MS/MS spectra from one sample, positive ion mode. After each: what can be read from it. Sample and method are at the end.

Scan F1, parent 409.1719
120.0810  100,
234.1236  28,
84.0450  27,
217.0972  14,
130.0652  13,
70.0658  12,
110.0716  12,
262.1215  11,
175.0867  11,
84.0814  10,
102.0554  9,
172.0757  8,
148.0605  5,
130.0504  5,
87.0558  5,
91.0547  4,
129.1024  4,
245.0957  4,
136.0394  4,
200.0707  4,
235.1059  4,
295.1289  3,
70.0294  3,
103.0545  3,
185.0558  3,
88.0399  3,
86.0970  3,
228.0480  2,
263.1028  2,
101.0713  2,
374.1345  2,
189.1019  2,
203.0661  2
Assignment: [M+H]+ of C18H24N4O7; a weak lead is Asn-Phe-Glu, NC(=O)CC(N)C(=O)NC(Cc1ccccc1)C(=O)NC(CCC(=O)O)C(=O)O or something close to it. Likely class: Polypeptides. RT 432 s.
Possible structures for C18H24N4O7 [M+H]+ (probability): Asn-Phe-Glu, NC(=O)CC(N)C(=O)NC(Cc1ccccc1)C(=O)NC(CCC(=O)O)C(=O)O 64%; not listed 36%
Annotated peaks: 234.1236 C12H16N3O2+; 217.0972 C12H13N2O2+; 175.0867 C10H11N2O+; 172.0757 C11H10NO+; 148.0605 C5H10NO4+; 130.0652 C9H8N+; 130.0504 C5H8NO3+; 120.0810 C8H10N+; 110.0716 C5H8N3+; 102.0554 C4H8NO2+; 91.0547 C7H7+; 87.0558 C3H7N2O+; 84.0814 C5H10N+; 84.0450 C4H6NO+; 70.0658 C4H8N+

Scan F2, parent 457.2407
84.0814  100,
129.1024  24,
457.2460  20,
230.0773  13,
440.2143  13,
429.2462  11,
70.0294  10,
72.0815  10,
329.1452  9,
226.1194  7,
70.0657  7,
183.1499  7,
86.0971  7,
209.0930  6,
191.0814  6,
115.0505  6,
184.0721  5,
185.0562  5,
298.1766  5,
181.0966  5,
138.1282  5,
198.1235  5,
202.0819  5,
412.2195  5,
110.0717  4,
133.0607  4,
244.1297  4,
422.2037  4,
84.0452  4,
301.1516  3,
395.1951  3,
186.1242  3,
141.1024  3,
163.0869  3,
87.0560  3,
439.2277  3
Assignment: Precursor loses NH3 to 440.2143, CO to 429.2462. Candidate ion formulas, none certain: C19H33N6O7+ (86% of fragment height). Top candidate: [M+H]+ of C19H32N6O7. Under C19H33N6O7+: peaks explained: 440.2143 C19H30N5O7+, 429.2462 C18H33N6O6+, 412.2195 C18H30N5O6+, 298.1766 C14H24N3O4+, 230.0773 C8H12N3O5+, 226.1194 C10H16N3O3+, 209.0930 C10H13N2O3+, 202.0819 C7H12N3O4+, 198.1235 C9H16N3O2+, 191.0814 C10H11N2O2+, 185.0562 C7H9N2O4+, 184.0721 C7H10N3O3+, 183.1499 C10H19N2O+, 138.1282 C9H16N+, 133.0607 C4H9N2O3+, 129.1024 C6H13N2O+, 115.0505 C4H7N2O2+, 110.0717 C5H8N3+, 86.0971 C5H12N+, 84.0814 C5H10N+, 72.0815 C4H10N+, 70.0657 C4H8N+, 70.0294 C3H4NO+. RT 409 s.

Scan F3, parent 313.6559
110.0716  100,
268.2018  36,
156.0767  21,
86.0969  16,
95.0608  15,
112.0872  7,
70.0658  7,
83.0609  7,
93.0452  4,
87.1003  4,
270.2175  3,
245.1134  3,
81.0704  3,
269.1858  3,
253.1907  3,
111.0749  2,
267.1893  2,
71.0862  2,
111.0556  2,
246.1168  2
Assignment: By mass alone: 112.0872 C5H10N3+, 110.0716 C5H8N3+, 95.0608 C5H7N2+, 86.0969 C5H12N+, 83.0609 C4H7N2+, 70.0658 C4H8N+. Possible markers: 110.0716 (histidine immonium), 86.0969 (leucine or isoleucine immonium). RT 415 s.

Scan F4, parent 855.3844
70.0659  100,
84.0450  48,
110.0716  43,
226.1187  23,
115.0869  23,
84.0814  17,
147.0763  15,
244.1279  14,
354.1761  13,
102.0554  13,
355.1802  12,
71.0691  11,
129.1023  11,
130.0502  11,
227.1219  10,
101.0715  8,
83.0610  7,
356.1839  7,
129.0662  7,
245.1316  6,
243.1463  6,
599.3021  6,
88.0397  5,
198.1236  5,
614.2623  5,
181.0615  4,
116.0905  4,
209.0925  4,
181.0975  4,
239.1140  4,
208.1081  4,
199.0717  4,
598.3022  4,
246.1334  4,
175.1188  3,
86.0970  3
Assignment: By mass alone: 147.0763 C5H11N2O3+, 130.0502 C5H8NO3+, 129.1023 C6H13N2O+, 129.0662 C5H9N2O2+, 115.0869 C5H11N2O+, 110.0716 C5H8N3+, 102.0554 C4H8NO2+, 101.0715 C4H9N2O+, 84.0814 C5H10N+, 84.0450 C4H6NO+, 83.0610 C4H7N2+. Possible markers: 110.0716 (histidine immonium), 84.0814 (lysine or pipecolate immonium), 84.0450 (glutamate or glutamine fragment). RT 438 s.

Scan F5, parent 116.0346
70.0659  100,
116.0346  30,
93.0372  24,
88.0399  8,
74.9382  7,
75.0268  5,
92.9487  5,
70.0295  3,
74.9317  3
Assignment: Composition C4H6NO3+; not identified further. May be an in-source fragment. Some main peaks are unassigned, so the spectrum may be mixed. RT 405 s.

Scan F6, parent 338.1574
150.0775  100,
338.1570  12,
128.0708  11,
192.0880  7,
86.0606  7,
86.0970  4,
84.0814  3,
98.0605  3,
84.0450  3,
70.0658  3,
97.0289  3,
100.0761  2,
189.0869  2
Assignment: C13H20N7O4+; most likely C13H19N7O4 as [M+H]+. No structure assigned. Likely class: Purine nucleosides. RT 433 s.
Annotated peaks: 338.1570 C13H20N7O4+ precursor; 192.0880 C8H10N5O+; 150.0775 C6H8N5+; 128.0708 C6H10NO2+; 86.0970 C5H12N+; 86.0606 C4H8NO+

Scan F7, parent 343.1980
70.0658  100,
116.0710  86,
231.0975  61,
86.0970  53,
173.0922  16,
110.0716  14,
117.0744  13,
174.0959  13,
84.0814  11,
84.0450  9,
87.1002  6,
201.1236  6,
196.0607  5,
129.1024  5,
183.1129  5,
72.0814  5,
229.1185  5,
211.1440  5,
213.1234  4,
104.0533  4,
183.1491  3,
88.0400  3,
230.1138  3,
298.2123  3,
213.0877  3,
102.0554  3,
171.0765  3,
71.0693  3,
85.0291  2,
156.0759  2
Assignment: [M+H]+ of C15H26N4O5; a weak lead is Leu-Asn-Pro, CC(C)CC(N)C(=O)NC(CC(N)=O)C(=O)N1CCCC1C(=O)O or something close to it. RT 430 s.
Possible structures for C15H26N4O5 [M+H]+ (probability): Leu-Asn-Pro, CC(C)CC(N)C(=O)NC(CC(N)=O)C(=O)N1CCCC1C(=O)O 12%; Ile-Asn-Pro, CCC(C)C(N)C(=O)NC(CC(N)=O)C(=O)N1CCCC1C(=O)O 6%; not listed 82%
Annotated peaks: 231.0975 C9H15N2O5+; 229.1185 C10H17N2O4+; 213.1234 C10H17N2O3+; 211.1440 C11H19N2O2+; 201.1236 C9H17N2O3+; 196.0607 C9H10NO4+; 183.1129 C9H15N2O2+; 173.0922 C7H13N2O3+; 129.1024 C6H13N2O+; 116.0710 C5H10NO2+; 110.0716 C5H8N3+; 86.0970 C5H12N+; 84.0814 C5H10N+; 84.0450 C4H6NO+; 72.0814 C4H10N+; 70.0658 C4H8N+

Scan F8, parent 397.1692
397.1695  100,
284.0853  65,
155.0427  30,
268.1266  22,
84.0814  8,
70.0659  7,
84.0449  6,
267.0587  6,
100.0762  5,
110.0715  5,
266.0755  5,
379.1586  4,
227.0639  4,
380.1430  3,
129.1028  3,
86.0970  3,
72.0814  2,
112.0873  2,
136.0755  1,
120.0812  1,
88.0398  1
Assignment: Ion formula probably C15H26N4NaO7+. RT 424 s.
Annotated peaks: 397.1695 C15H26N4NaO7+ precursor; 380.1430 C15H23N3NaO7+ loss of NH3; 379.1586 C15H24N4NaO6+ loss of H2O; 284.0853 C9H15N3NaO6+; 268.1266 C10H19N3NaO4+; 267.0587 C9H12N2NaO6+; 266.0755 C9H13N3NaO5+; 227.0639 C7H12N2NaO5+; 155.0427 C4H8N2NaO3+; 129.1028 C6H13N2O+; 110.0715 C5H8N3+; 100.0762 C5H10NO+; 84.0814 C5H10N+; 84.0449 C4H6NO+; 70.0659 C4H8N+

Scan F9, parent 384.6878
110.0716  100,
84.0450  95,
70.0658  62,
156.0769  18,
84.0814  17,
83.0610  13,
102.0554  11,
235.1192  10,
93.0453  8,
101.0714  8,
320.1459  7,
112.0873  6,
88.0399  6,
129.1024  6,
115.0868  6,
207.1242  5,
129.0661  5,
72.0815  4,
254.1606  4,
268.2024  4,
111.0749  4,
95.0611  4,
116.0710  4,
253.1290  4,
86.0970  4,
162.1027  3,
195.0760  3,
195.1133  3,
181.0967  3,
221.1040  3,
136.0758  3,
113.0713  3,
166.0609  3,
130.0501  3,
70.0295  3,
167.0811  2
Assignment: By mass alone: 156.0769 C6H10N3O2+, 129.1024 C6H13N2O+, 129.0661 C5H9N2O2+, 115.0868 C5H11N2O+, 112.0873 C5H10N3+, 110.0716 C5H8N3+, 102.0554 C4H8NO2+, 101.0714 C4H9N2O+, 93.0453 C5H5N2+, 88.0399 C3H6NO2+, 84.0814 C5H10N+, 84.0450 C4H6NO+, 83.0610 C4H7N2+. Possible markers: 110.0716 (histidine immonium), 84.0814 (lysine or pipecolate immonium), 84.0450 (glutamate or glutamine fragment). RT 428 s.

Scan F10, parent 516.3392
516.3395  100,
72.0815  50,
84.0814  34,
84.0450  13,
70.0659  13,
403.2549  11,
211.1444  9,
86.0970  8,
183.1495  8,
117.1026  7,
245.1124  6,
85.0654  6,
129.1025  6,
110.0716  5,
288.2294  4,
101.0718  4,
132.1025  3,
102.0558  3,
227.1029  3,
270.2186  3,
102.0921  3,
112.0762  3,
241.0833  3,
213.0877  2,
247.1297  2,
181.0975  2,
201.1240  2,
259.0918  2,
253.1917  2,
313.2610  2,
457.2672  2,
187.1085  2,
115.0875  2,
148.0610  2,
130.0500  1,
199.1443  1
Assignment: Ion formula probably C24H46N5O7+. RT 426 s.
Annotated peaks: 516.3395 C24H46N5O7+ precursor; 403.2549 C18H35N4O6+; 288.2294 C14H30N3O3+; 270.2186 C14H28N3O2+; 247.1297 C10H19N2O5+; 245.1124 C8H15N5O4+•; 241.0833 C10H13N2O5+; 227.1029 C10H15N2O4+; 213.0877 C9H13N2O4+; 211.1444 C11H19N2O2+; 183.1495 C10H19N2O+; 181.0975 C9H13N2O2+; 132.1025 C6H14NO2+; 129.1025 C6H13N2O+; 117.1026 C5H13N2O+; 112.0762 C6H10NO+; 110.0716 C5H8N3+; 102.0921 C5H12NO+; 102.0558 C4H8NO2+; 101.0718 C4H9N2O+; 86.0970 C5H12N+; 85.0654 C5H9O+; 84.0814 C5H10N+; 84.0450 C4H6NO+; 72.0815 C4H10N+; 70.0659 C4H8N+

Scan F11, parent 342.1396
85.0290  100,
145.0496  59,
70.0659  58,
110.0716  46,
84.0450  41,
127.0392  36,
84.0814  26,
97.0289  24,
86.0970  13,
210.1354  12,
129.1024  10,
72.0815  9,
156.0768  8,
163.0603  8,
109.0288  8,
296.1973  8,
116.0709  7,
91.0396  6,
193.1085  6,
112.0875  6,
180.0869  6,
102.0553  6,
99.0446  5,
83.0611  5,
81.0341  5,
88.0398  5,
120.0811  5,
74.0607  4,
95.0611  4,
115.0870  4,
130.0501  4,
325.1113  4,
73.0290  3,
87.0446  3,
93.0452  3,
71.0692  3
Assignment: Ion formula probably C12H24NO10+. RT 431 s.
Annotated peaks: 193.1085 C8H17O5+; 180.0869 C6H14NO5+; 163.0603 C6H11O5+; 145.0496 C6H9O4+; 127.0392 C6H7O3+; 109.0288 C6H5O2+; 99.0446 C5H7O2+; 97.0289 C5H5O2+; 91.0396 C3H7O3+; 85.0290 C4H5O2+; 81.0341 C5H5O+

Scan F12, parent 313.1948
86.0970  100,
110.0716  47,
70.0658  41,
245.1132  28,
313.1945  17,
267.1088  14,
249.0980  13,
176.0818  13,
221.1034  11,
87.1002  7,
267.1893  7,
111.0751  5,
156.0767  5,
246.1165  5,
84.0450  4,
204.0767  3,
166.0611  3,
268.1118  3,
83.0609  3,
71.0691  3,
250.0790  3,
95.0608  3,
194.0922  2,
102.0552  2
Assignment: By mass alone: 110.0716 C5H8N3+, 86.0970 C5H12N+. Possible markers: 110.0716 (histidine immonium), 86.0970 (leucine or isoleucine immonium). RT 416 s.

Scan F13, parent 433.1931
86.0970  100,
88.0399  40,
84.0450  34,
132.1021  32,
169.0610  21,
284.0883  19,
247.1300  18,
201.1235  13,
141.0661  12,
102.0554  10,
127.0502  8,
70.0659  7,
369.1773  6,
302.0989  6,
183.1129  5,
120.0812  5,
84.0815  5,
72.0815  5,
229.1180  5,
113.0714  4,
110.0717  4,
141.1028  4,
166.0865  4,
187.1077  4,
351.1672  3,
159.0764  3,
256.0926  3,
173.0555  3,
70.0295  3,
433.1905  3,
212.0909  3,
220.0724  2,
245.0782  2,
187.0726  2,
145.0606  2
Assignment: Ion formula probably C17H29N4O9+. The call may need more than this one scan. RT 418 s.
Annotated peaks: 433.1905 C17H29N4O9+ precursor; 369.1773 C16H25N4O6+ loss of CH2O2 + H2O; 302.0989 C11H16N3O7+; 284.0883 C11H14N3O6+; 247.1300 C10H19N2O5+; 229.1180 C10H17N2O4+; 201.1235 C9H17N2O3+; 183.1129 C9H15N2O2+; 169.0610 C7H9N2O3+; 141.0661 C6H9N2O2+; 132.1021 C6H14NO2+; 127.0502 C5H7N2O2+; 120.0812 C8H10N+; 113.0714 C5H9N2O+; 102.0554 C4H8NO2+; 88.0399 C3H6NO2+; 86.0970 C5H12N+; 84.0815 C5H10N+; 84.0450 C4H6NO+; 72.0815 C4H10N+; 70.0659 C4H8N+

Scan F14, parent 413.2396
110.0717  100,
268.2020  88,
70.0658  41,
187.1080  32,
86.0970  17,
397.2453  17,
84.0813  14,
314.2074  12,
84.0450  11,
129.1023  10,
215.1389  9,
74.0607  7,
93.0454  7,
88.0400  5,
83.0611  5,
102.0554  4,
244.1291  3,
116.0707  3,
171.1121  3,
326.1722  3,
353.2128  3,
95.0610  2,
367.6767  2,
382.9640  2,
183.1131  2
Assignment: Ion formula probably C19H33N4O6+. RT 417 s.
Annotated peaks: 314.2074 C15H28N3O4+ loss of C4H5NO2; 268.2020 C14H26N3O2+; 215.1389 C10H19N2O3+; 187.1080 C8H15N2O3+; 129.1023 C6H13N2O+; 110.0717 C5H8N3+; 102.0554 C4H8NO2+; 93.0454 C5H5N2+; 88.0400 C3H6NO2+; 86.0970 C5H12N+; 84.0813 C5H10N+; 84.0450 C4H6NO+; 83.0611 C4H7N2+; 74.0607 C3H8NO+; 70.0658 C4H8N+

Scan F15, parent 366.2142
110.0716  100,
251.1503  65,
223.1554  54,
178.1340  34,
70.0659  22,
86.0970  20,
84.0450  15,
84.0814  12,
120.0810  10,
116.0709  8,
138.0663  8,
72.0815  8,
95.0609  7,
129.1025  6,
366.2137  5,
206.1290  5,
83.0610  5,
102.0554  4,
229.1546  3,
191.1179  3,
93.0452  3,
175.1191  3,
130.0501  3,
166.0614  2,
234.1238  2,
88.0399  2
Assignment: C17H28N5O4+; most likely C17H27N5O4 as [M+H]+. No structure assigned. Likely class: Carboxylic acids and derivatives. RT 434 s.
Possible structures for C17H27N5O4 [M+H]+ (probability): CCC(C)C(NC(=O)C(N)Cc1cnc[nH]1)C(=O)N1CCCC1C(=O)O 17%; CC(C)CC(NC(=O)C(N)Cc1cnc[nH]1)C(=O)N1CCCC1C(=O)O 16%; not listed 67%
Annotated peaks: 366.2137 C17H28N5O4+ precursor; 251.1503 C12H19N4O2+; 223.1554 C11H19N4O+; 206.1290 C11H16N3O+; 178.1340 C10H16N3+; 138.0663 C6H8N3O+; 129.1025 C6H13N2O+; 120.0810 C8H10N+; 116.0709 C5H10NO2+; 110.0716 C5H8N3+; 102.0554 C4H8NO2+; 95.0609 C5H7N2+; 86.0970 C5H12N+; 84.0814 C5H10N+; 84.0450 C4H6NO+; 83.0610 C4H7N2+; 72.0815 C4H10N+; 70.0659 C4H8N+

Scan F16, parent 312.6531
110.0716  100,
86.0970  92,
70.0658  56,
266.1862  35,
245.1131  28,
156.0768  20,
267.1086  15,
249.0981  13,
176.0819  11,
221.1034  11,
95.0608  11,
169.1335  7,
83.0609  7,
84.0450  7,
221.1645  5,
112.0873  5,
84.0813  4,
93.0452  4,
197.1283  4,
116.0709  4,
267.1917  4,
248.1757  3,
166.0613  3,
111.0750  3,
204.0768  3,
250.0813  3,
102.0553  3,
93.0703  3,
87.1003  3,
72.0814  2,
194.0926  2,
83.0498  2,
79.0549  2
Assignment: By mass alone: 110.0716 C5H8N3+, 95.0608 C5H7N2+, 86.0970 C5H12N+, 84.0450 C4H6NO+, 83.0609 C4H7N2+, 70.0658 C4H8N+. Possible markers: 110.0716 (histidine immonium), 86.0970 (leucine or isoleucine immonium), 70.0658 (proline immonium). RT 431 s.

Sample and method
Sample origin: Streptomyces clavuligerus
MS platform: Q Exactive
Genotype: wild type
Extract: PBS
Medium: SY
Dataset: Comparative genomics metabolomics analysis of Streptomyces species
